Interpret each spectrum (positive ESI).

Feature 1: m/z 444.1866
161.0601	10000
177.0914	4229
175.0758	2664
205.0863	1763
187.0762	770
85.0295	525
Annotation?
Ranked ion formulas (unconfirmed): C20H30NO10+ (94% of fragment height). If right, neutral C20H26O10, [M+NH4]+. If C20H30NO10+: fragments: 205.0863 C12H13O3+, 187.0762 C12H11O2+, 177.0914 C11H13O2+, 175.0758 C11H11O2+, 161.0601 C10H9O2+, 85.0295 C4H5O2+. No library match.

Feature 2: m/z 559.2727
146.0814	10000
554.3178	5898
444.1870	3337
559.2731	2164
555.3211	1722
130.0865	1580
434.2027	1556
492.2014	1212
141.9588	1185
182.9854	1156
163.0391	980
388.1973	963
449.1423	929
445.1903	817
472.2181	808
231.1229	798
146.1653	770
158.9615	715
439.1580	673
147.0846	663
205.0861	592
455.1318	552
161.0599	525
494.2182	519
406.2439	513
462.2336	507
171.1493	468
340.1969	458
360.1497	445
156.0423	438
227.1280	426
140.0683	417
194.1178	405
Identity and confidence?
Ion formula C25H44NaO12+; adduct and structure open. Another ion of the same compound would help confirm this. Some main peaks are unassigned, so the spectrum may be mixed.

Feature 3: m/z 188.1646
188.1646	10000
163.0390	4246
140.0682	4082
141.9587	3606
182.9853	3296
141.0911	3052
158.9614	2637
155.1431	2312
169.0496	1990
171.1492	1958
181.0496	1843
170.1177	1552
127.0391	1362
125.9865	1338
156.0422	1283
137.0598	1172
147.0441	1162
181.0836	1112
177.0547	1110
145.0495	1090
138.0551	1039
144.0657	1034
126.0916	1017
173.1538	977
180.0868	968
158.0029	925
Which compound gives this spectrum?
Ion formula probably C10H22NO2+. Some main peaks are unassigned, so the spectrum may be mixed.

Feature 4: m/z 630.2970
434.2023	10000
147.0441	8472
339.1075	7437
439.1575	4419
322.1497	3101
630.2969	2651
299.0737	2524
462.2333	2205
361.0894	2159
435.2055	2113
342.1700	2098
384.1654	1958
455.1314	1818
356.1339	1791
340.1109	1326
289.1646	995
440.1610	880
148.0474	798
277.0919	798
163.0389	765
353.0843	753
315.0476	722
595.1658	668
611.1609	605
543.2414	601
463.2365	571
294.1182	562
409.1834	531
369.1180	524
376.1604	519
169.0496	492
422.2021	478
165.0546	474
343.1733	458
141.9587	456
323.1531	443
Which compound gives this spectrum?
Ion formula C26H48NO16+; adduct and structure open. A better scan would help confirm this.
Annotated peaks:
- 147.0441 C9H7O2+
- 163.0389 C9H7O3+
- 165.0546 C9H9O3+
- 169.0496 C8H9O4+
- 277.0919 C11H17O8+
- 322.1497 C13H24NO8+
- 339.1075 C16H19O8+
- 342.1700 C17H26O7+•
- 422.2021 C18H32NO10+
- 455.1314 C16H25NO14+•
- 630.2969 precursor

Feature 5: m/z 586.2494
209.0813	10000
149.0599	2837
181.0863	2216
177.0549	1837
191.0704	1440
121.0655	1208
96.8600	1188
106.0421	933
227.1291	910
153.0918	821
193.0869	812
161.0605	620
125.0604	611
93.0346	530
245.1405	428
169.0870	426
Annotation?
Tentatively Citrusin B, COc1cc(C(O)C(CO)Oc2c(OC)cc(C=CCO)cc2OC)ccc1OC1OC(CO)C(O)C(O)C1O or a related isomer (C27H36O13, [M+NH4]+).
Annotated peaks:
- 93.0346 C6H5O+
- 121.0655 C8H9O+
- 125.0604 C7H9O2+
- 149.0599 C9H9O2+
- 153.0918 C9H13O2+
- 161.0605 C10H9O2+
- 169.0870 C9H13O3+
- 177.0549 C10H9O3+
- 181.0863 C10H13O3+
- 191.0704 C11H11O3+
- 193.0869 C11H13O3+
- 209.0813 C11H13O4+
- 227.1291 C12H19O4+
- 245.1405 C12H21O5+
Candidates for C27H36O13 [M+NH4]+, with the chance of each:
- Citrusin B, COc1cc(C(O)C(CO)Oc2c(OC)cc(C=CCO)cc2OC)ccc1OC1OC(CO)C(O)C(O)C1O: 0.30
- Guaiacylglycerol beta-sinapyl ether 7-O-glucoside, COc1cc(C(OC2OC(CO)C(O)C(O)C2O)C(CO)Oc2c(OC)cc(C=CCO)cc2OC)ccc1O: 0.11
- COc1cc(C(O)C(CO)Oc2c(OC)cc(C=CCOC3OC(CO)C(O)C(O)C3O)cc2OC)ccc1O: 0.03
- not listed: 0.56

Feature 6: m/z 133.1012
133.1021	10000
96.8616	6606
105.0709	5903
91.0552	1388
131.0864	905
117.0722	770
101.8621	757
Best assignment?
Ion formula C10H13+; adduct and structure open.

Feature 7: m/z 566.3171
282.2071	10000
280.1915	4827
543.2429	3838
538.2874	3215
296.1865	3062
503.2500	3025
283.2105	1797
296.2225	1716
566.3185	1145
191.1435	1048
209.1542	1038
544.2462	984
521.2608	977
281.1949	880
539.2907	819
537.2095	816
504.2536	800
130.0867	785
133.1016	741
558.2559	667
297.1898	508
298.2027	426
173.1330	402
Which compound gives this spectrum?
Ion formula C26H48NO12+; adduct and structure open. A better scan would help confirm this.
Annotated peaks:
- 133.1016 C10H13+
- 173.1330 C13H17+
- 191.1435 C13H19O+
- 209.1542 C13H21O2+
- 280.1915 C16H26NO3+
- 282.2071 C16H28NO3+
- 296.1865 C16H26NO4+
- 296.2225 C17H30NO3+
- 298.2027 C16H28NO4+
- 503.2500 C24H39O11+ (C2H9NO lost)
- 521.2608 C24H41O12+ (C2H7N lost)
- 538.2874 C24H44NO12+ (C2H4 lost)
- 566.3185 precursor

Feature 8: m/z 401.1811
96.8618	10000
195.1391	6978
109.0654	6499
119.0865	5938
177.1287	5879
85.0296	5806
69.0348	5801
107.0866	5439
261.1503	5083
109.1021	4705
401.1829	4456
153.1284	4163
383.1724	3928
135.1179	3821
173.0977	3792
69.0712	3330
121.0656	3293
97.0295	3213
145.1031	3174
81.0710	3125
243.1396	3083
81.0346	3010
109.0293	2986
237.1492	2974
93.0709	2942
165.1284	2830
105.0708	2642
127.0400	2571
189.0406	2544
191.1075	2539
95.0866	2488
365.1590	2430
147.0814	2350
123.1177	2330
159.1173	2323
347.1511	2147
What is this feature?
Ion formula probably C19H29O9+. The call may need more than this one scan.
Annotated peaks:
- 69.0348 C4H5O+
- 69.0712 C5H9+
- 81.0346 C5H5O+
- 81.0710 C6H9+
- 85.0296 C4H5O2+
- 93.0709 C7H9+
- 95.0866 C7H11+
- 97.0295 C5H5O2+
- 105.0708 C8H9+
- 107.0866 C8H11+
- 109.0293 C6H5O2+
- 109.0654 C7H9O+
- 109.1021 C8H13+
- 119.0865 C9H11+
- 121.0656 C8H9O+
- 123.1177 C9H15+
- 127.0400 C6H7O3+
- 135.1179 C10H15+
- 147.0814 C10H11O+
- 153.1284 C10H17O+
- 159.1173 C12H15+
- 165.1284 C11H17O+
- 173.0977 C12H13O+
- 177.1287 C12H17O+
- 189.0406 C7H9O6+
- 191.1075 C12H15O2+
- 195.1391 C12H19O2+
- 237.1492 C14H21O3+
- 243.1396 C16H19O2+
- 261.1503 C16H21O3+
- 347.1511 C19H23O6+ (3 H2O lost)
- 383.1724 C19H27O8+ (H2O lost)
- 401.1829 precursor

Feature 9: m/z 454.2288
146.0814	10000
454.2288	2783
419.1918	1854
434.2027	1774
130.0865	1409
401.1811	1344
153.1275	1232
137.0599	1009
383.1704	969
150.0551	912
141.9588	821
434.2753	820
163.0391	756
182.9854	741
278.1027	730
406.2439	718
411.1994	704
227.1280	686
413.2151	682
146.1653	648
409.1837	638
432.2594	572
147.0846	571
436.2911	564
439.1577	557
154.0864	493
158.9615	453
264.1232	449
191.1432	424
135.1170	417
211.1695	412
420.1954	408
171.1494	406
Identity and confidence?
Ion formula C19H36NO11+; adduct and structure open. A better scan would help confirm this.
Annotated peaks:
- 135.1170 C10H15+
- 137.0599 C8H9O2+
- 150.0551 C8H8NO2+
- 153.1275 C10H17O+
- 154.0864 C8H12NO2+
- 163.0391 C9H7O3+
- 191.1432 C13H19O+
- 211.1695 C13H23O2+
- 227.1280 C12H19O4+
- 383.1704 C19H27O8+ (H9NO3 lost)
- 401.1811 C19H29O9+ (2 H2O + NH3 lost)
- 419.1918 C19H31O10+ (H2O + NH3 lost)
- 454.2288 precursor

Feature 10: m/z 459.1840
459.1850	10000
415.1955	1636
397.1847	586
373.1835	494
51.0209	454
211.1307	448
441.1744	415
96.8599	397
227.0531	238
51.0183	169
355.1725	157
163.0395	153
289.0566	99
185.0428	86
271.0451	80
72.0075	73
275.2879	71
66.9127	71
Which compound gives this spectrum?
Ion C19H32NaO11+, likely [M+Na]+ of C19H32O11; structure open.
Annotated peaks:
- 163.0395 C9H7O3+
- 185.0428 C6H10NaO5+
- 211.1307 C10H20NaO3+
- 227.0531 C8H12NaO6+
- 271.0451 C9H12NaO8+
- 289.0566 C11H13O9+
- 373.1835 C16H30NaO8+ (C3H2O3 lost)
- 397.1847 C18H30NaO8+ (CH2O3 lost)
- 415.1955 C18H32NaO9+ (CO2 lost)
- 441.1744 C19H30NaO10+ (H2O lost)
- 459.1850 precursor

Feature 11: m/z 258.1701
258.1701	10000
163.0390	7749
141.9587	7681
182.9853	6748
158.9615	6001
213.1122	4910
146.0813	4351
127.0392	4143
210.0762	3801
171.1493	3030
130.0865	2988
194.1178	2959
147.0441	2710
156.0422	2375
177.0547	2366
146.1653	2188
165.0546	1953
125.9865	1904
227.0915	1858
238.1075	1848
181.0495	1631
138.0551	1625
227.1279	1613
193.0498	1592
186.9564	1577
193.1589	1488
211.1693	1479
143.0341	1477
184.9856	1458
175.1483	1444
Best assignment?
Precursor loses C2H7N to 213.1122. Low-mass fragments fit 146.1653 C7H20N3+, 146.0813 C6H12NO3+. Formula: undetermined. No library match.

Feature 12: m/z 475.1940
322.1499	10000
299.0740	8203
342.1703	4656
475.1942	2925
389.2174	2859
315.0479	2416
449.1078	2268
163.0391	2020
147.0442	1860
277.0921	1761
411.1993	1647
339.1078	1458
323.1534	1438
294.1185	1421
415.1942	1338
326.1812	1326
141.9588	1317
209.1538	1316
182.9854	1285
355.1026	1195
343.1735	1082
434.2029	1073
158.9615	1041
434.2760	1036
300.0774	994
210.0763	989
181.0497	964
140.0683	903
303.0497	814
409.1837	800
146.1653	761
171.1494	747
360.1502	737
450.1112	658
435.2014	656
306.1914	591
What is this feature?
Low-mass fragments fit 146.1653 C7H20N3+. Formula: undetermined. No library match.

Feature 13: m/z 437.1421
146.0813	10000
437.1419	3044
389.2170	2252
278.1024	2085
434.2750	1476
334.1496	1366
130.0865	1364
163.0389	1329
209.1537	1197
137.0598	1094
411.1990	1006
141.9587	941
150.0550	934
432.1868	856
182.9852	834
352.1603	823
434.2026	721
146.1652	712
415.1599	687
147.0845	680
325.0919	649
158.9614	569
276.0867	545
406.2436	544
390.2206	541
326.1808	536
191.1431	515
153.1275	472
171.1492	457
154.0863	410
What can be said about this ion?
Low-mass fragments fit 146.1652 C7H20N3+, 146.0813 C6H12NO3+. Formula: undetermined. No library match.

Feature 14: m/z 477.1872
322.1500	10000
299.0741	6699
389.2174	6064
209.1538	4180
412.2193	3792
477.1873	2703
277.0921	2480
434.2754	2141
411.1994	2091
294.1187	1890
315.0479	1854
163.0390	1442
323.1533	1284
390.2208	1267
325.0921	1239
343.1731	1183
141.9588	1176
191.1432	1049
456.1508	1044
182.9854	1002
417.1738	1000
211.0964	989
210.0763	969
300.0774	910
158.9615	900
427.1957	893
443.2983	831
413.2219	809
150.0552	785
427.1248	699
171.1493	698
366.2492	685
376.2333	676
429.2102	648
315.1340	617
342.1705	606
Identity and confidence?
Formula: undetermined. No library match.

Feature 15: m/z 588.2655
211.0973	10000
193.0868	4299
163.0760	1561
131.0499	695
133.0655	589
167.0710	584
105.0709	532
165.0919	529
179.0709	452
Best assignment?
Tentatively COc1cc(C(O)C(CO)Oc2c(OC)cc(CCCO)cc2OC)ccc1OC1OC(CO)C(O)C(O)C1O or a related isomer (C27H38O13, [M+NH4]+). Likely class: Lignan glycosides.
Annotated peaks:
- 105.0709 C8H9+
- 131.0499 C9H7O+
- 133.0655 C9H9O+
- 163.0760 C10H11O2+
- 165.0919 C10H13O2+
- 167.0710 C9H11O3+
- 179.0709 C10H11O3+
- 193.0868 C11H13O3+
- 211.0973 C11H15O4+

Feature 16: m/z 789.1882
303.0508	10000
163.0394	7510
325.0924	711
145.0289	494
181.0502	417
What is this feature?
Tentatively O=C(C=Cc1ccc(O)c(O)c1)OCC1OC(Oc2c(-c3ccc(O)c(O)c3)oc3cc(O)cc(O)c3c2=O)C(OC2OC(CO)C(O)C(O)C2O)C(O)C1O or a related isomer (C36H36O20, [M+H]+). Likely class: Flavonoids.
Annotated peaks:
- 145.0289 C9H5O2+
- 163.0394 C9H7O3+
- 181.0502 C9H9O4+
- 303.0508 C15H11O7+
- 325.0924 C15H17O8+
Candidates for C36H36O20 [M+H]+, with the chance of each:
- quercetin 3-O-[(6-O-caffeoyl-glucosyl)-(1->2)-glucoside], O=C(C=Cc1ccc(O)c(O)c1)OCC1OC(OC2C(Oc3c(-c4ccc(O)c(O)c4)oc4cc(O)cc(O)c4c3=O)OC(CO)C(O)C2O)C(O)C(O)C1O: 0.06
- O=C(C=Cc1ccc(O)c(O)c1)OCC1OC(Oc2cc(-c3oc4cc(O)cc(O)c4c(=O)c3OC3OC(CO)C(O)C(O)C3O)ccc2O)C(O)C(O)C1O: 0.04
- O=C(C=Cc1ccc(O)c(O)c1)OCC1OC(Oc2c(-c3ccc(O)c(O)c3)oc3cc(O)cc(O)c3c2=O)C(OC2OC(CO)C(O)C(O)C2O)C(O)C1O: 0.03
- not listed: 0.87
